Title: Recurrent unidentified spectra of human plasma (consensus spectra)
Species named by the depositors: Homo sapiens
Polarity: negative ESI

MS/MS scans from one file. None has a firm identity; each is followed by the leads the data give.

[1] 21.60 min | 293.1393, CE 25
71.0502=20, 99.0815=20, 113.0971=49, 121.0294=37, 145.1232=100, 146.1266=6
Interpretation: [M-H]- of C16H22O5; a weak lead is Mono(2-ethyl-5-hydroxyhexyl)phthalate, CCC(CCC(C)O)COC(=O)c1ccccc1C(=O)O or something close to it. Likely class: Benzene and substituted derivatives. (p = 0.66).
Structure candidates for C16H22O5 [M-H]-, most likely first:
  Mono(2-ethyl-5-hydroxyhexyl)phthalate, CCC(CCC(C)O)COC(=O)c1ccccc1C(=O)O (0.35)
  2-(2-ethyl-4-hydroxyhexoxy)carbonylbenzoic acid, CCC(O)CC(CC)COC(=O)c1ccccc1C(=O)O (0.03)
  none of these (0.62)

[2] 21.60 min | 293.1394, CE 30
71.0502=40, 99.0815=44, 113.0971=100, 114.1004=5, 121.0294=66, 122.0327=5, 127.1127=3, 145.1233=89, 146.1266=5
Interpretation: [M-H]- of C16H22O5; a weak lead is Mono(2-ethyl-5-hydroxyhexyl)phthalate, CCC(CCC(C)O)COC(=O)c1ccccc1C(=O)O or something close to it. Likely class: Benzene and substituted derivatives. (p = 0.65).
Structure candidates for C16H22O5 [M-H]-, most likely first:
  Mono(2-ethyl-5-hydroxyhexyl)phthalate, CCC(CCC(C)O)COC(=O)c1ccccc1C(=O)O (0.40)
  CCCC(O)C(CC)COC(=O)c1ccccc1C(=O)O (in silico) (0.03)
  none of these (0.57)

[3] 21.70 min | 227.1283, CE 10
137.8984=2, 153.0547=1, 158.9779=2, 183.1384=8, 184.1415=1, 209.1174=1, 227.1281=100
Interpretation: Likely formula C12H20O4 ([M-H]-, ion C12H19O4-). (p = 0.99)

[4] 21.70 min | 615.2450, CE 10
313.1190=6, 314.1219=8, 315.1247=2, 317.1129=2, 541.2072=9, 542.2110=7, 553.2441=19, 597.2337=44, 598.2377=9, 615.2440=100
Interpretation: Best ion formula, uncertain: C32H39O12-. (p = 0.68)

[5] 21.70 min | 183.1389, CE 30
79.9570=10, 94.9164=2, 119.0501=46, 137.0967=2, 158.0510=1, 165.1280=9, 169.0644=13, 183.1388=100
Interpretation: Likely formula C11H20O2 ([M-H]-, ion C11H19O2-).

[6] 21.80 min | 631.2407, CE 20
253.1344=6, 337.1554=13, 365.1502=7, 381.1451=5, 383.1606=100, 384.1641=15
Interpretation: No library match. Candidate ion formulas, none certain: C33H35N4O9-, score 0.19.

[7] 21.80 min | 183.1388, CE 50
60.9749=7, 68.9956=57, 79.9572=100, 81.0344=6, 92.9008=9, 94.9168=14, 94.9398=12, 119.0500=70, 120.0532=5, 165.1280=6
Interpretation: Likely formula C11H20O2 ([M-H]-, ion C11H19O2-). Much of the strong signal is not assigned to this ion.

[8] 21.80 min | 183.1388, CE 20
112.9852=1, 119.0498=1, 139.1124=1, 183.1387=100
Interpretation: Likely formula C11H20O2 ([M-H]-, ion C11H19O2-).

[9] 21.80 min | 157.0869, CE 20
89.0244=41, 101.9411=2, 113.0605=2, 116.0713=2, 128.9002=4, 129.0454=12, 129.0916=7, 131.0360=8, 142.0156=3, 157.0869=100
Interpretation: Likely formula C8H14O3 ([M-H]-, ion C8H13O3-). (p = 0.83).
Structure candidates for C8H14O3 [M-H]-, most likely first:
  pent-1-enyl 2-hydroxypropanoate, CCCC=COC(=O)C(C)O (0.04)
  3-methylbut-3-enyl 2-hydroxypropanoate, C=C(C)CCOC(=O)C(C)O (0.04)
  2-(3-methylbut-3-enoxy)propanoic acid, C=C(C)CCOC(C)C(=O)O (0.04)
  none of these (0.88)

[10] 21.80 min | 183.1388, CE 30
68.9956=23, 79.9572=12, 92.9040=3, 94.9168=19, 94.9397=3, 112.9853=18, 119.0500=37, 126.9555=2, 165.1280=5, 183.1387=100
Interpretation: Likely formula C11H20O2 ([M-H]-, ion C11H19O2-).

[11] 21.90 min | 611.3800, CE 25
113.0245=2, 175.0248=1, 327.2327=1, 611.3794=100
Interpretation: Likely formula C33H56O10 ([M-H]-, ion C33H55O10-). Likely class: Steroids and steroid derivatives. (p = 0.89).
Structure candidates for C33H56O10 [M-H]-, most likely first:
  cholestane-3,7,12,25-tetrol-3-glucuronide, CC(CCCC(C)(C)O)C1CCC2C3C(O)CC4CC(OC5OC(C(=O)O)C(O)C(O)C5O)CCC4(C)C3CC(O)C12C (0.29)
  none of these (0.71)

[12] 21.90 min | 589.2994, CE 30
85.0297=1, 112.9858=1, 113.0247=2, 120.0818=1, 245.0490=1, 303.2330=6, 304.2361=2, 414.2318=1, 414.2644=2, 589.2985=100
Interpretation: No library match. Formula: undetermined. Low-mass fragments fit 120.0818 C8H10N-, 113.0247 C5H5O3-, 85.0297 C4H5O2-. Commonly read as 113.0247 (hexuronic acid or hexose fragment), though other structures fit.

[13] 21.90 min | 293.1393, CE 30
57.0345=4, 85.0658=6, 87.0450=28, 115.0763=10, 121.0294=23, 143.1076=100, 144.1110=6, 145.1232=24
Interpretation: [M-H]- of C16H22O5; a weak lead is Mono(2-ethyl-5-hydroxyhexyl)phthalate, CCC(CCC(C)O)COC(=O)c1ccccc1C(=O)O or something close to it. Likely class: Benzene and substituted derivatives. (p = 0.64).
Structure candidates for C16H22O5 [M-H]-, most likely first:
  Mono(2-ethyl-5-hydroxyhexyl)phthalate, CCC(CCC(C)O)COC(=O)c1ccccc1C(=O)O (0.08)
  2-(2-ethyl-4-hydroxyhexoxy)carbonylbenzoic acid, CCC(O)CC(CC)COC(=O)c1ccccc1C(=O)O (0.06)
  none of these (0.86)

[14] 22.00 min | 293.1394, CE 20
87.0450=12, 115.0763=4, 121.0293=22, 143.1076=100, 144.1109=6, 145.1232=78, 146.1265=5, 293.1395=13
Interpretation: [M-H]- of C16H22O5; a weak lead is Mono(2-ethyl-5-hydroxyhexyl)phthalate, CCC(CCC(C)O)COC(=O)c1ccccc1C(=O)O or something close to it. Likely class: Benzene and substituted derivatives. (p = 0.64).
Structure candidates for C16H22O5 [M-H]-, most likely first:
  Mono(2-ethyl-5-hydroxyhexyl)phthalate, CCC(CCC(C)O)COC(=O)c1ccccc1C(=O)O (0.08)
  2-(2-ethyl-4-hydroxyhexoxy)carbonylbenzoic acid, CCC(O)CC(CC)COC(=O)c1ccccc1C(=O)O (0.06)
  none of these (0.86)

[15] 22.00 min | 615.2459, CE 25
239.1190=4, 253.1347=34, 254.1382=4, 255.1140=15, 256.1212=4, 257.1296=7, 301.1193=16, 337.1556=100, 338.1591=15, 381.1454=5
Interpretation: Likely formula C33H36N4O8 ([M-H]-, ion C33H35N4O8-). Likely class: Tetrapyrroles and derivatives. (p = 0.90)

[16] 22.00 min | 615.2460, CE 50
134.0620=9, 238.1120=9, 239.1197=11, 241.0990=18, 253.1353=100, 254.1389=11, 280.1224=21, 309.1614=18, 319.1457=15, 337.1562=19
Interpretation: Best ion formula, uncertain: C33H35N4O8-.

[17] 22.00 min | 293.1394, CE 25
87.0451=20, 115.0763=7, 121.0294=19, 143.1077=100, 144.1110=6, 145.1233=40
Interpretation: [M-H]- of C16H22O5; a weak lead is Mono(2-ethyl-5-hydroxyhexyl)phthalate, CCC(CCC(C)O)COC(=O)c1ccccc1C(=O)O or something close to it. Likely class: Benzene and substituted derivatives. (p = 0.64).
Structure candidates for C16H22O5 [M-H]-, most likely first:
  Mono(2-ethyl-5-hydroxyhexyl)phthalate, CCC(CCC(C)O)COC(=O)c1ccccc1C(=O)O (0.08)
  2-(2-ethyl-4-hydroxyhexoxy)carbonylbenzoic acid, CCC(O)CC(CC)COC(=O)c1ccccc1C(=O)O (0.06)
  none of these (0.86)

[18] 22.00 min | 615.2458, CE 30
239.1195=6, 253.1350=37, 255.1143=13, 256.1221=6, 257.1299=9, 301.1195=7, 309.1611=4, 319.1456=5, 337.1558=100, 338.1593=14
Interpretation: Likely formula C33H36N4O8 ([M-H]-, ion C33H35N4O8-). Likely class: Tetrapyrroles and derivatives. (p = 0.87)

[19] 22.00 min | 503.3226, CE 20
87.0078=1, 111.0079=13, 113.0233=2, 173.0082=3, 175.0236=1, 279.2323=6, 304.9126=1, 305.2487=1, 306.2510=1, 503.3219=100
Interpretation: Best ion formula, uncertain: C26H47O9-. This scan alone may not settle the call. (p = 0.90).
Structure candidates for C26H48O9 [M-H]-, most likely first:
  CC(C)(C)OC(=O)CCCCCCCCCCCCCCCOC1OC(C(=O)O)C(O)C(O)C1O (0.14)
  none of these (0.86)

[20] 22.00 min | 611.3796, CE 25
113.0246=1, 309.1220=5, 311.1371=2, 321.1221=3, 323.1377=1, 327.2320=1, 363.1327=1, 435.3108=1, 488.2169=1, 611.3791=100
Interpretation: Best ion formula, uncertain: C33H55O10-. This scan alone may not settle the call.

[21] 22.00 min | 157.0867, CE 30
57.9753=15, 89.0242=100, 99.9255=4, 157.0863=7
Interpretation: Likely formula C8H14O3 ([M-H]-, ion C8H13O3-). (p = 0.86).
Structure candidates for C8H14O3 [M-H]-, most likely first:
  pent-1-enyl 2-hydroxypropanoate, CCCC=COC(=O)C(C)O (0.04)
  3-methylbut-3-enyl 2-hydroxypropanoate, C=C(C)CCOC(=O)C(C)O (0.04)
  2-(3-methylbut-3-enoxy)propanoic acid, C=C(C)CCOC(C)C(=O)O (0.04)
  none of these (0.88)

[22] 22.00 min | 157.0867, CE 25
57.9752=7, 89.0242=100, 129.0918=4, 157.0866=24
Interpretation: Likely formula C8H14O3 ([M-H]-, ion C8H13O3-). (p = 0.86).
Structure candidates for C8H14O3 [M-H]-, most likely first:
  pent-1-enyl 2-hydroxypropanoate, CCCC=COC(=O)C(C)O (0.05)
  3-methylbut-3-enyl 2-hydroxypropanoate, C=C(C)CCOC(=O)C(C)O (0.04)
  2-(3-methylbut-3-enoxy)propanoic acid, C=C(C)CCOC(C)C(=O)O (0.04)
  none of these (0.87)

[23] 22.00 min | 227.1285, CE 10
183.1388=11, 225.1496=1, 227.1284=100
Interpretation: Likely formula C12H20O4 ([M-H]-, ion C12H19O4-). This scan alone may not settle the call. (p = 0.90)

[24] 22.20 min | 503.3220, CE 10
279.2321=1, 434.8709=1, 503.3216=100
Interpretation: Best ion formula, uncertain: C26H47O9-. This scan alone may not settle the call. (p = 0.90).
Structure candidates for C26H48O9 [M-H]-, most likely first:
  CC(C)(C)OC(=O)CCCCCCCCCCCCCCCOC1OC(C(=O)O)C(O)C(O)C1O (0.14)
  none of these (0.86)

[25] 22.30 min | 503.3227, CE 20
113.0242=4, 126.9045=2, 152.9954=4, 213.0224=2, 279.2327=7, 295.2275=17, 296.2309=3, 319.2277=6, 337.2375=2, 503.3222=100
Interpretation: Best ion formula, uncertain: C26H47O9-. (p = 0.63)

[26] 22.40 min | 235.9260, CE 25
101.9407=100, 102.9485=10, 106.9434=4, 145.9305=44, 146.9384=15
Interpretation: Likely inorganic or metal-containing ion. (p = 0.80)

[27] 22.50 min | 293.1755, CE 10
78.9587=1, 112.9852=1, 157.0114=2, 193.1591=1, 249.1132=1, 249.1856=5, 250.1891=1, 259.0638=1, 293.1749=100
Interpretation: Likely formula C17H26O4 ([M-H]-, ion C17H25O4-). (p = 0.85)

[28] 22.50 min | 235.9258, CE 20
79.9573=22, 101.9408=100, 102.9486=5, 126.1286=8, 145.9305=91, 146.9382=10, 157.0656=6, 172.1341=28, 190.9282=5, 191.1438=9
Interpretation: Likely inorganic or metal-containing ion. (p = 0.80)

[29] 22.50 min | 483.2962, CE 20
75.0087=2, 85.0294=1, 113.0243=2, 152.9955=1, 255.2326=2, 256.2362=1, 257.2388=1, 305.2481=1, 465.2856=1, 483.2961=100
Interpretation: Best ion formula, uncertain: C26H43O8-. (p = 0.89)

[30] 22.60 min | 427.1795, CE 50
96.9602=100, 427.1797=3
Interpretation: Best ion formula, uncertain: C21H31O7S-. (p = 0.66)
